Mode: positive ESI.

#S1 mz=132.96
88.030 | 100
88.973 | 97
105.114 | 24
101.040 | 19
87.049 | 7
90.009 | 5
Likely inorganic or metal-containing ion. This scan alone may not settle the call. Observed at 9.8 min.

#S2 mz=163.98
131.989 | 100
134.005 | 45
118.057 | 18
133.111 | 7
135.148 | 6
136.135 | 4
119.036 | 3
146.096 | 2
Likely inorganic or metal-containing ion. This scan alone may not settle the call. Observed at 9.6 min.

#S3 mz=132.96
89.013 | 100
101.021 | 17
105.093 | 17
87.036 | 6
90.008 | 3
Likely inorganic or metal-containing ion. This scan alone may not settle the call. Observed at 9.6 min.

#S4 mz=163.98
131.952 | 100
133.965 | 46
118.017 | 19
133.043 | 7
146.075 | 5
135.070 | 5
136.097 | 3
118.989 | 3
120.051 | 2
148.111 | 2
Reads as iron adduct ion (FeC6H6NO+). This scan alone may not settle the call. Observed at 9.7 min.

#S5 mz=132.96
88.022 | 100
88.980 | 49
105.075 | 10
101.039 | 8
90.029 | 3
Likely inorganic or metal-containing ion. This scan alone may not settle the call. Observed at 9.8 min.

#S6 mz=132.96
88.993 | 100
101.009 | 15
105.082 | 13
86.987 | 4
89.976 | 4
Likely inorganic or metal-containing ion. This scan alone may not settle the call. Observed at 9.6 min.

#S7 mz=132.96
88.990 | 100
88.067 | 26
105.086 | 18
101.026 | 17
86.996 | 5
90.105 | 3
Likely inorganic or metal-containing ion. This scan alone may not settle the call. Observed at 9.7 min.

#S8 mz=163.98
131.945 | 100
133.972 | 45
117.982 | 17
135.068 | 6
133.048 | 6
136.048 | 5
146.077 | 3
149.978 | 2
Reads as iron adduct ion (FeC6H6NO+). This scan alone may not settle the call. Observed at 9.6 min.

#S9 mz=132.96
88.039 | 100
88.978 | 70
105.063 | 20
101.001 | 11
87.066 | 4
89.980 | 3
Likely inorganic or metal-containing ion. This scan alone may not settle the call. Observed at 9.8 min.

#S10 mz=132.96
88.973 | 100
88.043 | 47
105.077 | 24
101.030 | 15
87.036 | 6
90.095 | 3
Likely inorganic or metal-containing ion. This scan alone may not settle the call. Observed at 9.8 min.

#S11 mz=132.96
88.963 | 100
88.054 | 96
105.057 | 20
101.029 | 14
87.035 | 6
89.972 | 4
Likely inorganic or metal-containing ion. This scan alone may not settle the call. Observed at 9.7 min.

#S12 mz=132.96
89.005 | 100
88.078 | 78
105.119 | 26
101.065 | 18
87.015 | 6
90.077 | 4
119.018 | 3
Likely inorganic or metal-containing ion. This scan alone may not settle the call. Observed at 9.8 min.

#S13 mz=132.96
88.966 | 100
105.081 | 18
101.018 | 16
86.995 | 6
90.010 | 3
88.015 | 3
Likely inorganic or metal-containing ion. This scan alone may not settle the call. Observed at 9.7 min.

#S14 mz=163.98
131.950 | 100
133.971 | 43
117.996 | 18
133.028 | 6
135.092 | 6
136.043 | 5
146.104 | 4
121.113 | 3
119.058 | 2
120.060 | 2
Reads as iron adduct ion (FeC6H6NO+). This scan alone may not settle the call. Observed at 9.7 min.

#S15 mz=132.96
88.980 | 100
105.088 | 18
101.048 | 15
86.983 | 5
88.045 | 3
Likely inorganic or metal-containing ion. This scan alone may not settle the call. Observed at 9.7 min.

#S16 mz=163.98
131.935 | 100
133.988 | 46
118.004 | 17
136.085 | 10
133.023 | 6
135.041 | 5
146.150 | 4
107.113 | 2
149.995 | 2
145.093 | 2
Likely inorganic or metal-containing ion. This scan alone may not settle the call. Observed at 9.8 min.

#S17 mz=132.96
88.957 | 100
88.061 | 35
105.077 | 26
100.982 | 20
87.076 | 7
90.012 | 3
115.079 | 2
Likely inorganic or metal-containing ion. Observed at 9.9 min.

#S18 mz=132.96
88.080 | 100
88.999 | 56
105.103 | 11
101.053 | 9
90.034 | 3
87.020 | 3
Likely inorganic or metal-containing ion. This scan alone may not settle the call. Observed at 9.8 min.

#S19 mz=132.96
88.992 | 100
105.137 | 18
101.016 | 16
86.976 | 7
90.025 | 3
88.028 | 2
Likely inorganic or metal-containing ion. This scan alone may not settle the call. Observed at 9.7 min.

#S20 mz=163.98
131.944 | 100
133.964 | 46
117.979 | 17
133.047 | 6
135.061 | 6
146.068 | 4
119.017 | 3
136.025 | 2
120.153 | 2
Likely inorganic or metal-containing ion. This scan alone may not settle the call. Observed at 9.7 min.

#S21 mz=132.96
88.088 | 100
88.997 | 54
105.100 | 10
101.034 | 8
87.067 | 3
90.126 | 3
Likely inorganic or metal-containing ion. This scan alone may not settle the call. Observed at 9.7 min.

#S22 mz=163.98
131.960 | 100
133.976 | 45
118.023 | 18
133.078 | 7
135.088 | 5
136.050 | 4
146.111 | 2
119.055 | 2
Likely inorganic or metal-containing ion. This scan alone may not settle the call. Observed at 9.7 min.

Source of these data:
MS platform: LTQ Orbitrap Velos (Thermo Scientific)
Preparation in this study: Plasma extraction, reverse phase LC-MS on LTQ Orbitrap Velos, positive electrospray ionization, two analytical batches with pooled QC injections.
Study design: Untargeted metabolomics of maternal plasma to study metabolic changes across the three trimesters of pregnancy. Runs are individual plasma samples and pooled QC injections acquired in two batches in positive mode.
Run type: pooled QC
Title: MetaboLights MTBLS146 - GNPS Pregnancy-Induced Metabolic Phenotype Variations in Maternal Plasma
Tags: Homo sapiens
MassIVE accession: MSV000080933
